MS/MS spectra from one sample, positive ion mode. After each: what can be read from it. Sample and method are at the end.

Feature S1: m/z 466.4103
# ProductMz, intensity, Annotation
85.1018, 16, C6H13+
89.0603, 100, 
90.0635, 5, 
97.1017, 5, C7H13+
133.0860, 58, 
134.0894, 5, 
151.0966, 5, C6H15O4+
177.1122, 11, 
239.1488, 27, C10H23O6+
449.3839, 21, C25H53O6+ (NH3 lost)
450.3873, 8, 
What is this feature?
Tentatively CCCCCCCCCCCCCCCOCCOCCOCCOCCOCCO or a related isomer (C25H52O6, [M+NH4]+). Likely class: Organooxygen compounds. (p = 0.54). RT = 5.9 min.
Ranked candidates for C25H52O6 [M+NH4]+: CCCCCCCCCCCCCCCOCCOCCOCCOCCOCCO (0.54); not listed (0.46)

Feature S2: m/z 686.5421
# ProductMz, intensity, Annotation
83.0861, 4, C6H11+
85.1018, 17, C6H13+
87.0446, 8, C4H7O2+
89.0603, 100, C4H9O2+
90.0635, 4, 
97.1017, 6, C7H13+
117.0913, 8, C6H13O2+
133.0860, 53, C6H13O3+
177.1122, 17, C8H17O4+
299.2944, 4, C19H39O2+
Annotation?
Tentatively CCCCCCCCCCCCCCCOCCOCCOCCOCCOCCOCCOCCOCCOCCOCCO or a related isomer (C35H72O11, [M+NH4]+). Likely class: Organooxygen compounds. (p = 0.63). RT = 5.9 min.
Ranked candidates for C35H72O11 [M+NH4]+: CCCCCCCCCCCCCCCOCCOCCOCCOCCOCCOCCOCCOCCOCCOCCO (0.63); not listed (0.37)

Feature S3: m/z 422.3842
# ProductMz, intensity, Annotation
85.1018, 16, C6H13+
89.0602, 100, 
90.0635, 5, 
107.0706, 8, C4H11O3+
133.0860, 42, 
151.0965, 7, C6H15O4+
177.1121, 10, 
195.1227, 41, C8H19O5+
196.1263, 4, 
405.3574, 26, C23H49O5+ (NH3 lost)
406.3608, 9, 
Which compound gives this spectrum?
Tentatively 2-[2-[2-(2-pentadecoxyethoxy)ethoxy]ethoxy]ethanol, CCCCCCCCCCCCCCCOCCOCCOCCOCCO or a related isomer (C23H48O5, [M+NH4]+). Likely class: Organooxygen compounds. (p = 0.53). RT = 5.9 min.
Ranked candidates for C23H48O5 [M+NH4]+: 2-[2-[2-(2-pentadecoxyethoxy)ethoxy]ethoxy]ethanol, CCCCCCCCCCCCCCCOCCOCCOCCOCCO (0.53); not listed (0.47)

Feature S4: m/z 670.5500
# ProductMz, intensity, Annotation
81.0705, 16, C6H9+
85.1026, 27, 
87.0447, 51, C4H7O2+
89.0603, 100, 
93.0704, 15, C7H9+
95.0860, 22, C7H11+
97.1028, 14, 
107.0859, 20, C8H11+
109.1019, 15, C8H13+
123.0806, 13, C8H11O+
131.1071, 18, C7H15O2+
133.0861, 56, 
163.1117, 15, C11H15O+
170.1179, 15, C9H16NO2+
177.1124, 24, 
221.1559, 14, 
545.4030, 25, 
670.5577, 17, 
Best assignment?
C35H76NO10+; most likely C35H72O10 as [M+NH4]+. No structure assigned. A better scan would help confirm this. (p = 0.73). RT = 5.9 min

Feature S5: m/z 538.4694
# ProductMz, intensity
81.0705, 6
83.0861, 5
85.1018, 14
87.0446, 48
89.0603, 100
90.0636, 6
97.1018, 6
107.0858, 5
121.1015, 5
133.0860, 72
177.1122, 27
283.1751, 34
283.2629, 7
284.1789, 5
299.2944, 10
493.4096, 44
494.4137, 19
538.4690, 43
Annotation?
Low-mass fragments fit 97.1018 C7H13+, 89.0603 C4H9O2+, 87.0446 C4H7O2+, 85.1018 C6H13+, 83.0861 C6H11+, 81.0705 C6H9+. Often a marker: 89.0603 (polyethylene glycol unit); isomers are possible. RT = 5.9 min

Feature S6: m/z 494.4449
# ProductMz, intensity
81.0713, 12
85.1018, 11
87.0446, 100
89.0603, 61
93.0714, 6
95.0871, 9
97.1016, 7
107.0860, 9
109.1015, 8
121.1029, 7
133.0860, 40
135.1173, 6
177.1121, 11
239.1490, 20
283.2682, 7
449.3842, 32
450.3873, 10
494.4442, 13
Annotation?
Low-mass fragments fit 135.1173 C10H15+, 109.1015 C8H13+, 107.0860 C8H11+, 97.1016 C7H13+, 89.0603 C4H9O2+, 87.0446 C4H7O2+, 85.1018 C6H13+. Often a marker: 89.0603 (polyethylene glycol unit); isomers are possible. RT = 5.9 min

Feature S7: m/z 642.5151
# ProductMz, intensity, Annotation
83.0862, 4, C6H11+
85.1018, 17, C6H13+
87.0447, 6, C4H7O2+
89.0603, 100, C4H9O2+
90.0636, 5, 
97.1017, 6, C7H13+
117.0913, 7, C6H13O2+
133.0861, 58, C6H13O3+
177.1122, 19, C8H17O4+
299.2943, 6, C19H39O2+
625.4891, 5, C33H69O10+ (NH3 lost)
What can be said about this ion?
Tentatively CCCCCCCCCCCCCCCOCCOCCOCCOCCOCCOCCOCCOCCOCCO or a related isomer (C33H68O10, [M+NH4]+). Likely class: Organooxygen compounds. (p = 0.52). RT = 5.9 min.
Ranked candidates for C33H68O10 [M+NH4]+: CCCCCCCCCCCCCCCOCCOCCOCCOCCOCCOCCOCCOCCOCCO (0.52); not listed (0.48)

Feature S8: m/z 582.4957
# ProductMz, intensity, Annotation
87.0446, 39, C4H7O2+
89.0602, 100, 
93.0704, 22, C7H9+
105.0703, 21, C8H9+
107.0859, 22, C8H11+
119.0858, 33, C9H11+
121.1014, 25, C9H13+
133.0862, 70, 
133.1016, 25, C10H13+
145.1012, 28, C11H13+
157.1012, 22, C12H13+
159.1169, 21, C12H15+
165.0910, 56, C10H13O2+
177.1122, 25, 
203.1431, 25, C14H19O+
221.1537, 90, C14H21O2+
537.4363, 23, C29H61O8+ (C2H7N lost)
582.4948, 35, C31H68NO8+ precursor
What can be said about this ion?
C31H68NO8+; most likely C31H64O8 as [M+NH4]+. No structure assigned. A better scan would help confirm this. (p = 0.72). RT = 5.9 min.
Ranked candidates for C31H64O8 [M+NH4]+: CCCCCCCCCCCCCCCCCOCCOCCOCCOCCOCCOCCOCCO (0.33); not listed (0.67)

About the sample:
Organism or sample type: Zea mays
Mass spectrometer: Q-Exactive
Health: infected
Method: Q-Exactive LC-MS/MS
Project: 3D-Maize I
